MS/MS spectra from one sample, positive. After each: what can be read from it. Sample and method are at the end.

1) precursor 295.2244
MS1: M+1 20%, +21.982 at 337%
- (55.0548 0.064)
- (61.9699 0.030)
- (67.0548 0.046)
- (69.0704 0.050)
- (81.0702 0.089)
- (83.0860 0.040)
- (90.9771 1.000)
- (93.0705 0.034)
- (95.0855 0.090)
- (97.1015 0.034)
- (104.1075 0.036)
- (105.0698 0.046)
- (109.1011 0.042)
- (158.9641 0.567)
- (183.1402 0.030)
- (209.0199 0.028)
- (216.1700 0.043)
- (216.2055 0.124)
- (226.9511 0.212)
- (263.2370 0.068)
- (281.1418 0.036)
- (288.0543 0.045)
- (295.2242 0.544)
Small ions: 95.0855 C7H11+, 81.0702 C6H9+, 55.0548 C4H7+. No formula scored well. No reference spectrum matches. RT = 9.5 min Collision energy 40.

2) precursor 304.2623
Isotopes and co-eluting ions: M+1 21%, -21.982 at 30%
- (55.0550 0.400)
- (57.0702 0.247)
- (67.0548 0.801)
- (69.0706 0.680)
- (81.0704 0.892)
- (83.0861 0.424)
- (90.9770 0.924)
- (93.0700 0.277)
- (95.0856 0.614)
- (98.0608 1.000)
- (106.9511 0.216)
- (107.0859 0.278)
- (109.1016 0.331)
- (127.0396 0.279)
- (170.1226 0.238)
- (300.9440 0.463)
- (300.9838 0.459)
Ion formula probably C20H34NO+. This ion alone may not settle the call. RT = 9.7 min Collision energy 40.
Fragment ions: 55.0550 C4H7+ | 57.0702 C4H9+ | 67.0548 C5H7+ | 69.0706 C5H9+ | 81.0704 C6H9+ | 83.0861 C6H11+ | 93.0700 C7H9+ | 95.0856 C7H11+ | 98.0608 C5H8NO+ | 107.0859 C8H11+ | 109.1016 C8H13+

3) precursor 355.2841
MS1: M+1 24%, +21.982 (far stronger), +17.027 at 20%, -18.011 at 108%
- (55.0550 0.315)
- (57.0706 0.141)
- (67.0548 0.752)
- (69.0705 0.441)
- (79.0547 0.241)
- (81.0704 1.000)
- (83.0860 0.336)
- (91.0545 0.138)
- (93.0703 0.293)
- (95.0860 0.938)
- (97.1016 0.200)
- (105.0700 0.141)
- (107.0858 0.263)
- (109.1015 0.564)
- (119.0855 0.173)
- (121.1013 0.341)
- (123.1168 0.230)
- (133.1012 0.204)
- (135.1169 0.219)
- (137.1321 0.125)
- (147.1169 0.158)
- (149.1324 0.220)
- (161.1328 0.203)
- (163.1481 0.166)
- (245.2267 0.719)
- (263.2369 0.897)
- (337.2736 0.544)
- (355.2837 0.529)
Ion C21H39O4+, likely [M+H]+ of C21H38O4; structure open. RT = 9.5 min Collision energy 40.
Fragment ions: 55.0550 C4H7+ | 57.0706 C4H9+ | 67.0548 C5H7+ | 69.0705 C5H9+ | 79.0547 C6H7+ | 81.0704 C6H9+ | 83.0860 C6H11+ | 91.0545 C7H7+ | 93.0703 C7H9+ | 95.0860 C7H11+ | 97.1016 C7H13+ | 105.0700 C8H9+ | 107.0858 C8H11+ | 109.1015 C8H13+ | 119.0855 C9H11+ | 121.1013 C9H13+ | 123.1168 C9H15+ | 133.1012 C10H13+ | 135.1169 C10H15+ | 137.1321 C10H17+ | 147.1169 C11H15+ | 149.1324 C11H17+ | 161.1328 C12H17+ | 163.1481 C12H19+ | 245.2267 C18H29+ | 263.2369 C18H31O+ loss of C3H8O3 | 337.2736 C21H37O3+ loss of H2O | 355.2837 C21H39O4+ (precursor)

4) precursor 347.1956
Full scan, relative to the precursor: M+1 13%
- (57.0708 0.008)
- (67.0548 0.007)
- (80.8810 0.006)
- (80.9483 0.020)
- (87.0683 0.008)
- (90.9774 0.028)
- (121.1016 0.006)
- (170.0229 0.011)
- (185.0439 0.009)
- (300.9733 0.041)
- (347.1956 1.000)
Small ions: 121.1016 C9H13+, 67.0548 C5H7+. No formula scored well. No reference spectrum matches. RT = 9.8 min Collision energy 40.

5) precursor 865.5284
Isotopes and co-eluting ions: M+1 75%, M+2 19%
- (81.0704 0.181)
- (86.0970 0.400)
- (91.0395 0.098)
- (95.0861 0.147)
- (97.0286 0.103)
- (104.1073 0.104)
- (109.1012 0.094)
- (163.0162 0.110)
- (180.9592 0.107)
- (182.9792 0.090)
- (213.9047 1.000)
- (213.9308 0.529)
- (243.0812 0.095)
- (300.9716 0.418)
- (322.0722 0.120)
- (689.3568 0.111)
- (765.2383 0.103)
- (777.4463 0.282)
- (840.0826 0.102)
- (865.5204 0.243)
Small ions: 109.1012 C8H13+, 104.1073 C5H14NO+, 97.0286 C5H5O2+, 95.0861 C7H11+, 91.0395 C3H7O3+, 86.0970 C5H12N+, 81.0704 C6H9+. Often a marker: 86.0970 (leucine or isoleucine immonium); isomers are possible. No formula scored well. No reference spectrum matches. RT = 9.6 min Collision energy 40.

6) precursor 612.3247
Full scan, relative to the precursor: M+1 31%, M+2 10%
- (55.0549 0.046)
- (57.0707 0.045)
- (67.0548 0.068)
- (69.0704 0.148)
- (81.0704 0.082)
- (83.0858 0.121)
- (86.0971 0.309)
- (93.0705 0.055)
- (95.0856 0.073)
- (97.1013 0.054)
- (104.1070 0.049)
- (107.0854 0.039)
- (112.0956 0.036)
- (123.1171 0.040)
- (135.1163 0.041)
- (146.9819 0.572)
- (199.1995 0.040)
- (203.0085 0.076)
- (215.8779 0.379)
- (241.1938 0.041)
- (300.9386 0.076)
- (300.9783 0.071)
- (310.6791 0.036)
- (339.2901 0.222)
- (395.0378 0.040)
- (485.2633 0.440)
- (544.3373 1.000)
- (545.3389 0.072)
Small ions: 97.1013 C7H13+, 95.0856 C7H11+, 93.0705 C7H9+, 86.0971 C5H12N+, 83.0858 C6H11+, 81.0704 C6H9+, 69.0704 C5H9+, 67.0548 C5H7+. Often a marker: 86.0971 (leucine or isoleucine immonium); isomers are possible. No formula scored well. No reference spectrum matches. RT = 9.6 min Collision energy 40.

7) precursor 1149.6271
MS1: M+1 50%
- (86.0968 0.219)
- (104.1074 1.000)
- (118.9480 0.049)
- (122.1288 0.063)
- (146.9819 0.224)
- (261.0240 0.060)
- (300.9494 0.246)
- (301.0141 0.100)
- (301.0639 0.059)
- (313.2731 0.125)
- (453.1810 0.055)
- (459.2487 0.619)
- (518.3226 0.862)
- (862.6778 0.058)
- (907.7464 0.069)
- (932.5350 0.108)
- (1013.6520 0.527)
Small ions: 104.1074 C5H14NO+, 86.0968 C5H12N+. Often a marker: 104.1074 (choline), 86.0968 (leucine or isoleucine immonium); isomers are possible. No formula scored well. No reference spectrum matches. RT = 9.6 min Collision energy 40.

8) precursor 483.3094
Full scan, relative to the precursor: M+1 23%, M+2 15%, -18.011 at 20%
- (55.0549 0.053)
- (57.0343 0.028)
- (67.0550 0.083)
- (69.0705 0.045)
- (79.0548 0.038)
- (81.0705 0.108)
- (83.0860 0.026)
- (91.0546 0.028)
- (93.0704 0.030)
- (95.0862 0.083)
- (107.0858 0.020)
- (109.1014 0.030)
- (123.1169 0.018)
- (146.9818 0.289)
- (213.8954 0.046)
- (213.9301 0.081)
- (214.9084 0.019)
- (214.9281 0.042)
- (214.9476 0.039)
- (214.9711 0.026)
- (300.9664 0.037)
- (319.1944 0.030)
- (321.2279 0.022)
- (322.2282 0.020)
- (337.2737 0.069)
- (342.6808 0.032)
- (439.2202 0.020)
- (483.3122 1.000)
Small ions: 123.1169 C9H15+, 109.1014 C8H13+, 107.0858 C8H11+, 95.0862 C7H11+, 93.0704 C7H9+, 91.0546 C7H7+, 83.0860 C6H11+, 81.0705 C6H9+, 79.0548 C6H7+, 69.0705 C5H9+, 67.0550 C5H7+, 57.0343 C3H5O+, 55.0549 C4H7+. No formula scored well. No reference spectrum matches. RT = 9.6 min Collision energy 40.

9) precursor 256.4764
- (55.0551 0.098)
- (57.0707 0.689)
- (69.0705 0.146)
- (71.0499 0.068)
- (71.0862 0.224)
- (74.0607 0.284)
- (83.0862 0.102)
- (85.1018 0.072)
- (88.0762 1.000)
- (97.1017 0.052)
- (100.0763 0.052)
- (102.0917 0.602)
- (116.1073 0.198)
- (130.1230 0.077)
No formula scored well. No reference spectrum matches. The spectrum may be mixed. RT = 9.7 min Collision energy 40.

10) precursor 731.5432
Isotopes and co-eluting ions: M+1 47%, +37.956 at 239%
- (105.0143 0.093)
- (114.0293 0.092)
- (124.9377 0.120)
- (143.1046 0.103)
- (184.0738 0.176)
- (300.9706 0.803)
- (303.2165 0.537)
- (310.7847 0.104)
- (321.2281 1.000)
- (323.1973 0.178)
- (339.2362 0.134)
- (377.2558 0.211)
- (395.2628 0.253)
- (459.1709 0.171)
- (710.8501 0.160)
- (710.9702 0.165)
The ion is C42H76NaO8+. This ion alone may not settle the call. RT = 9.5 min Collision energy 40.

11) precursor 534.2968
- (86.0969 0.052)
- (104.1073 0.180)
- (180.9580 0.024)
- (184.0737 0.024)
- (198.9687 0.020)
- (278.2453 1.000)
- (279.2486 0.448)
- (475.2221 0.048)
The ion is C24H50KNO7P+. A better scan would help confirm this. The spectrum may be mixed. RT = 9.7 min Collision energy 40.

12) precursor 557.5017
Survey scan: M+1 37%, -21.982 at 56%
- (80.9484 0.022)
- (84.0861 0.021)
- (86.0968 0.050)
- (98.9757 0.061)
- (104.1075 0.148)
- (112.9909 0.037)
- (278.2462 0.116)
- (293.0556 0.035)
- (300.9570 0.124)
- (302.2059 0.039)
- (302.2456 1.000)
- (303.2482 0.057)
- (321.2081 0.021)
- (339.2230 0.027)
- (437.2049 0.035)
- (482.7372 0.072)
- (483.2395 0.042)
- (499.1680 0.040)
Small ions: 104.1075 C5H14NO+, 86.0968 C5H12N+. No formula scored well. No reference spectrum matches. RT = 9.6 min Collision energy 40.

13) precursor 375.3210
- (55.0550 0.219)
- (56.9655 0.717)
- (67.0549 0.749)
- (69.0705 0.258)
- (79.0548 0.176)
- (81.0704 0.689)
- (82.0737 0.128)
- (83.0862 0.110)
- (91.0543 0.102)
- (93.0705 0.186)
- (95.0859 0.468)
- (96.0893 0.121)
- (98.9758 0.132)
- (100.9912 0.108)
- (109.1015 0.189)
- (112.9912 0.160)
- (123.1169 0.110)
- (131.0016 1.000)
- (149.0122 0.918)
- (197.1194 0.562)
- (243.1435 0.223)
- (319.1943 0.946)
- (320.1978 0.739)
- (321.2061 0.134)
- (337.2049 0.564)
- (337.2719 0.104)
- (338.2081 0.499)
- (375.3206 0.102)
Small ions: 123.1169 C9H15+, 109.1015 C8H13+, 95.0859 C7H11+, 93.0705 C7H9+, 91.0543 C7H7+, 83.0862 C6H11+, 81.0704 C6H9+, 79.0548 C6H7+, 69.0705 C5H9+, 67.0549 C5H7+, 55.0550 C4H7+. No formula scored well. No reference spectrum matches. The spectrum may be mixed. RT = 9.5 min Collision energy 40.

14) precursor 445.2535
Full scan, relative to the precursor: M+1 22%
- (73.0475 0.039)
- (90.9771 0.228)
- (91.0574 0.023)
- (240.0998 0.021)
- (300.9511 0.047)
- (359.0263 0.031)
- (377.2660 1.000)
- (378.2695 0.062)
Formula candidates: C21H37N2O8+ 0.15. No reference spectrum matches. RT = 9.5 min Collision energy 40.

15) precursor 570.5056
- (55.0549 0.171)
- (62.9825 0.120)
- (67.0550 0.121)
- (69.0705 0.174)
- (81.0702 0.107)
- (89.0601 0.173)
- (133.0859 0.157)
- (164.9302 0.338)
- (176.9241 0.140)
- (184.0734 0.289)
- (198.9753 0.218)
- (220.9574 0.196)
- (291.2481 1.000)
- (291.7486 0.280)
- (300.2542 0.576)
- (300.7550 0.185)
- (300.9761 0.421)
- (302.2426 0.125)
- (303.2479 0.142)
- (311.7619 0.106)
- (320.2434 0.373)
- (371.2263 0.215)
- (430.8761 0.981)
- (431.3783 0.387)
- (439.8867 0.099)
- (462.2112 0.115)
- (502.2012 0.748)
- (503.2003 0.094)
Small ions: 89.0601 C4H9O2+, 81.0702 C6H9+, 69.0705 C5H9+, 67.0550 C5H7+, 55.0549 C4H7+. Often a marker: 89.0601 (polyethylene glycol unit); isomers are possible. No formula scored well. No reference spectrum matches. RT = 9.4 min Collision energy 40.

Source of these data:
Organism or sample type: Triticum aestivum
MS platform: Thermo Q Exactive HF-X Orbitrap
Sample: extract: 80% methanol; method: positive polarity, C18; material: grain; strain: Zhoumai 22; sample source: wheat grains; cultivar: ZM22
Data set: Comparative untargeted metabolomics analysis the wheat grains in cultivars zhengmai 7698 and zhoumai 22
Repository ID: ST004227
